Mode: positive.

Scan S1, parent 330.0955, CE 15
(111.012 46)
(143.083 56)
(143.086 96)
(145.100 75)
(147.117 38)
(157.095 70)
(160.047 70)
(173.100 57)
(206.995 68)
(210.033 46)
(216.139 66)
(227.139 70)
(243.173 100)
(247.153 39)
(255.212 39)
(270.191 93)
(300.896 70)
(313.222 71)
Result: Small ions: 147.117 C11H15+, 143.086 C11H11+. Observed at 396 s.

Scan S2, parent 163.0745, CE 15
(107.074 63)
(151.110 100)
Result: Ion formula C10H11O2+; adduct and structure open. A better scan would help confirm this. Some main peaks are unassigned, so the spectrum may be mixed. The spectrum may be mixed. Observed at 519 s.

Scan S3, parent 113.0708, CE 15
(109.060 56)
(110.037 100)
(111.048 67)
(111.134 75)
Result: Tentative composition C5H9N2O+. Some main peaks are unassigned, so the spectrum may be mixed. The spectrum may be mixed. Observed at 639 s.

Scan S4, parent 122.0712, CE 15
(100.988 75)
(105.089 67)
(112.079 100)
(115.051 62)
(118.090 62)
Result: Tentative composition C6H8N3+. Possibly formed in the source. Some main peaks are unassigned, so the spectrum may be mixed. The spectrum may be mixed. Observed at 708 s.

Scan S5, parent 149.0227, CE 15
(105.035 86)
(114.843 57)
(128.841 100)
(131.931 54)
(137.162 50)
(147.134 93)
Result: Tentative composition C8H5O3+. Possibly formed in the source. Some main peaks are unassigned, so the spectrum may be mixed. Observed at 894 s.

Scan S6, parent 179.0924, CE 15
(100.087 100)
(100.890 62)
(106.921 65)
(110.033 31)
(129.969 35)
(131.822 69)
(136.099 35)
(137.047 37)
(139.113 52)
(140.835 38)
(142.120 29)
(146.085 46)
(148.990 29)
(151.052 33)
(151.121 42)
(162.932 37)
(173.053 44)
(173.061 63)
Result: Tentative composition C8H11N4O+. Another ion of the same compound would help confirm this. Some main peaks are unassigned, so the spectrum may be mixed. Observed at 693 s.

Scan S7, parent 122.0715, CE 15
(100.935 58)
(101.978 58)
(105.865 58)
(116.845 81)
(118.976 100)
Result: Tentative composition C6H8N3+. Another ion of the same compound would help confirm this. Some main peaks are unassigned, so the spectrum may be mixed. The spectrum may be mixed. Observed at 611 s.

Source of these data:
MS platform: Waters SYNAPT G2-S
